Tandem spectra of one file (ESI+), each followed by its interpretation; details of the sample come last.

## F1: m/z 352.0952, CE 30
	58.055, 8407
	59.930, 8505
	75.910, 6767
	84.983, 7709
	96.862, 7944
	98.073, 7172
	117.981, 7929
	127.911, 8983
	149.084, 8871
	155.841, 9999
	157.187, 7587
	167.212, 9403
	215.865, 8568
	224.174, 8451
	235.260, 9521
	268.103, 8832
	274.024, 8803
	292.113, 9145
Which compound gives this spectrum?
Ion formula C18H19KNO4+; adduct and structure open. Another ion of the same compound would help confirm this. Some main peaks are unassigned, so the spectrum may be mixed.

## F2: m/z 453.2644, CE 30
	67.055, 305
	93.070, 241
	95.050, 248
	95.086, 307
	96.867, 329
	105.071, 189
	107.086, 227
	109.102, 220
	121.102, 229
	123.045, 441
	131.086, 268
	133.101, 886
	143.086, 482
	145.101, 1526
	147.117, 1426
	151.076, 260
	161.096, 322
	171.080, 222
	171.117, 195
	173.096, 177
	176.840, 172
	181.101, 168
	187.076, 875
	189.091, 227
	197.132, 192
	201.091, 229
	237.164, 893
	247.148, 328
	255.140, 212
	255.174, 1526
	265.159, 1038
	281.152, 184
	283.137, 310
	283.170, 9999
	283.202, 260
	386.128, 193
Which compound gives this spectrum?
Best ion formula, uncertain: C28H37O5+. Another ion of the same compound would help confirm this.

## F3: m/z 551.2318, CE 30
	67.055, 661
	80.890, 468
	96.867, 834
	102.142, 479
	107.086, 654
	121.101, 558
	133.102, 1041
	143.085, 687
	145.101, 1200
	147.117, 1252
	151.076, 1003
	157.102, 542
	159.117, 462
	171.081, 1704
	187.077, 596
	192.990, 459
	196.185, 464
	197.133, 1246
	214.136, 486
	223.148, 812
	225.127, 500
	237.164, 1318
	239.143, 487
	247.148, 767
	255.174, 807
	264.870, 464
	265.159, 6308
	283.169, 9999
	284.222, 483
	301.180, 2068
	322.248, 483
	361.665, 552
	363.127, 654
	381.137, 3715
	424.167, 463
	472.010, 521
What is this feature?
Low-mass fragments fit 145.101 C11H13+, 133.102 C10H13+, 67.055 C5H7+. No confident formula. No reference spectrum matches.

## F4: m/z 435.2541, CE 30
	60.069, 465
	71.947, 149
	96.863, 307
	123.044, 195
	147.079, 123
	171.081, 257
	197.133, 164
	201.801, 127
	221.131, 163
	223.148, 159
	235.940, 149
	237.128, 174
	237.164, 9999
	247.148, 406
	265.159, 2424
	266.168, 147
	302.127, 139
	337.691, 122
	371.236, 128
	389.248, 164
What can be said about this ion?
Best ion formula, uncertain: C28H35O4+.

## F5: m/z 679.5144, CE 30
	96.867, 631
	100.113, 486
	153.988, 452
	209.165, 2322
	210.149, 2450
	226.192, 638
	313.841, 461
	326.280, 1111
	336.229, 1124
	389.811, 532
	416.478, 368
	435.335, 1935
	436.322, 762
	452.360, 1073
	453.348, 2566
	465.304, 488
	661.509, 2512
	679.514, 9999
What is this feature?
Likely formula C36H66N6O6 ([M+H]+, ion C36H67N6O6+). Class: Lactams.
Candidates for C36H66N6O6 [M+H]+, with the chance of each: O=C1CCCCC(=O)NCCCCCCNC(=O)CCCCC(=O)NCCCCCCNC(=O)CCCCC(=O)NCCCCCCN1 0.49 | CC(C)CC1CNC(=O)CCCCC(=O)NCC(CC(C)C)NC(=O)CCCCC(=O)NC(CC(C)C)CNC(=O)CCCCC(=O)N1 (in silico) 0.04 | other 0.47

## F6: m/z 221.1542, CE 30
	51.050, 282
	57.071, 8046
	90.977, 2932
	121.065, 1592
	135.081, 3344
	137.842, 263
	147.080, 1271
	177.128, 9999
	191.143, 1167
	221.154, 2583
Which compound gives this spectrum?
Mass differences fit CH2O to 191.143. Main product ions: 177.128 C12H17O+, 57.071 C4H9+. Likely formula C14H20O2 ([M+H]+, ion C14H21O2+).

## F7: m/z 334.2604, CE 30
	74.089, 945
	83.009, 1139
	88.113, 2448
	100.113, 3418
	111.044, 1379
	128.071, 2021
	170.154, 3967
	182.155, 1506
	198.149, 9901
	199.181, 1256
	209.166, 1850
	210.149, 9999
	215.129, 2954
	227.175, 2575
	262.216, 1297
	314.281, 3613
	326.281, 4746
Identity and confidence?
Low-mass fragments fit 128.071 C6H10NO2+, 100.113 C6H14N+, 88.113 C5H14N+. No confident formula. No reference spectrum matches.

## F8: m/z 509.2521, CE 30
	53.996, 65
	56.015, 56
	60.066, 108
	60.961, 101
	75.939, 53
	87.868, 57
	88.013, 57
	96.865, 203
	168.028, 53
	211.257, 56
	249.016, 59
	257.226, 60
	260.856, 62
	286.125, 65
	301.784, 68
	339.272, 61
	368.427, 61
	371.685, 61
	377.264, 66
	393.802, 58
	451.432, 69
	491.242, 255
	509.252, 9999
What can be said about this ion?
Mass differences fit H2O to 491.242. Best ion formula, uncertain: C28H38NaO7+.

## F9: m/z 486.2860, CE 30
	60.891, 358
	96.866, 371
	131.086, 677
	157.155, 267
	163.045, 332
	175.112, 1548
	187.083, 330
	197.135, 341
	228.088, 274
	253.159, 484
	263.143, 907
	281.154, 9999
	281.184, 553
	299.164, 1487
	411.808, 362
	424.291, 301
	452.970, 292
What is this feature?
Assigned ions: 253.159 C18H21O+, 175.112 C12H15O+, 131.086 C10H11+. Best ion formula, uncertain: C28H40NO6+.

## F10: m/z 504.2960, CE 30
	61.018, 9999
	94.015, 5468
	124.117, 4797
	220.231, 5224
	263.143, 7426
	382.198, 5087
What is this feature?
Best ion formula, uncertain: C28H42NO7+. Another ion of the same compound would help confirm this. Some main peaks are unassigned, so the spectrum may be mixed.

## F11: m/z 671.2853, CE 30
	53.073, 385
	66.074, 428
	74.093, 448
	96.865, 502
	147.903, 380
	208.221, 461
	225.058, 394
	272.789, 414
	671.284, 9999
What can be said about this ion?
Best ion formula, uncertain: C34H48KO11+. Another ion of the same compound would help confirm this.

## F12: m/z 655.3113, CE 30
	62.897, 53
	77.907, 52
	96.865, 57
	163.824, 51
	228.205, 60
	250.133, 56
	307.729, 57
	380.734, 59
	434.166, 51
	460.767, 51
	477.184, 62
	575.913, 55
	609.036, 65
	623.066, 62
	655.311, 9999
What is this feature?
Best ion formula, uncertain: C34H48NaO11+. Another ion of the same compound would help confirm this.

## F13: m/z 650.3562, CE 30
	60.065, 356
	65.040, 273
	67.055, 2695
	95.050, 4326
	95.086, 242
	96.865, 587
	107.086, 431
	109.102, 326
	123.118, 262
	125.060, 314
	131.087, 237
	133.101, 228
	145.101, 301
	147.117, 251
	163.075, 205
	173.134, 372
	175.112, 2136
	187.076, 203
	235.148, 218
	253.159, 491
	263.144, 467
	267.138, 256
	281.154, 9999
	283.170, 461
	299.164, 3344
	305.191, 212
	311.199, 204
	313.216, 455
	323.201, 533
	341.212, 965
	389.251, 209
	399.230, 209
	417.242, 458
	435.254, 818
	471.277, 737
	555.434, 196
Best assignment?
Likely formula C34H48O11 ([M+NH4]+, ion C34H52NO11+).

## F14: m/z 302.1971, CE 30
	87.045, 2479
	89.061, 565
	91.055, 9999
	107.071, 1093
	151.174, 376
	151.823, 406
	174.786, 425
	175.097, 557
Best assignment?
Fragment formulas: 91.055 C7H7+, 87.045 C4H7O2+. Likely 2-[2-[2-(2-phenylmethoxyethoxy)ethoxy]ethoxy]ethanol, OCCOCCOCCOCCOCc1ccccc1 (C15H24O5, [M+NH4]+).
Candidates for C15H24O5 [M+NH4]+, with the chance of each: 2-[2-[2-(2-phenylmethoxyethoxy)ethoxy]ethoxy]ethanol, OCCOCCOCCOCCOCc1ccccc1 0.73 | other 0.27

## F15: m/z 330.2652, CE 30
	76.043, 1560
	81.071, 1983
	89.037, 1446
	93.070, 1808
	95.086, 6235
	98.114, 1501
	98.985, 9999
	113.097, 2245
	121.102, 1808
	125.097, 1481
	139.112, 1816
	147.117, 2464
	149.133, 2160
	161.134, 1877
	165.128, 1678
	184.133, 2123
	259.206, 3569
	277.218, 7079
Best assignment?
Fragments: 277.218 C18H29O2+, 259.206 C18H27O+, 149.133 C11H17+, 147.117 C11H15+, 113.097 C7H13O+, 95.086 C7H11+. Best ion formula, uncertain: C18H36NO4+.

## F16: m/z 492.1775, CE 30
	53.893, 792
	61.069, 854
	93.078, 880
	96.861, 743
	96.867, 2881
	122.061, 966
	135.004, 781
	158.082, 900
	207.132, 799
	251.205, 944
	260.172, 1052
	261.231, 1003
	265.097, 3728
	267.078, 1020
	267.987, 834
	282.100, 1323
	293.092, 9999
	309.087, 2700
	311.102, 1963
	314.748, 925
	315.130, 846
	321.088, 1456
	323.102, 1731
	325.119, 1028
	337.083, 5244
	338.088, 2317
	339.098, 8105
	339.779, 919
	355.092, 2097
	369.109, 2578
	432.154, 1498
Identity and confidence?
Fragments: 369.109 C19H17N2O6+, 337.083 C18H13N2O5+, 321.088 C18H13N2O4+. Best ion formula, uncertain: C26H26N3O7+.
